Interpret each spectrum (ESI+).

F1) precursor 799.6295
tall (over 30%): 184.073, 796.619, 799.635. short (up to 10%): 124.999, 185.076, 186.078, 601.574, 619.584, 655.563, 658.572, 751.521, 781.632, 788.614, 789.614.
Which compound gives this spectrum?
Tentative composition C45H88N2O7P+. Elutes at 7.4 min.

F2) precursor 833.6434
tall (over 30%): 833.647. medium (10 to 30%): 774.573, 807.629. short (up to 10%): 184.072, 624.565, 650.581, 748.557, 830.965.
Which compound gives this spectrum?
Lipid SM 42:3;O2 (C47H91N2O6P, [M+Na]+); chains and positions are not fixed. Elutes at 7.4 min.

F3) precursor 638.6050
tall (over 30%): 638.605 [precursor]. medium (10 to 30%): 283.263 [C18H35O2+], 311.294 [C20H39O2+], 575.501. short (up to 10%): 311.257 [C19H35O3+], 313.273 [C19H37O3+], 337.273 [C21H37O3+], 339.289 [C21H39O3+], 355.070, 610.537, 621.308.
What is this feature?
Tentative composition C40H80NO4+. Confidence 0.64. Elutes at 7.6 min.

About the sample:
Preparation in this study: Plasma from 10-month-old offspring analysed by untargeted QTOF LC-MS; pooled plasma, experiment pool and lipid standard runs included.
Run type: pooled QC
Project: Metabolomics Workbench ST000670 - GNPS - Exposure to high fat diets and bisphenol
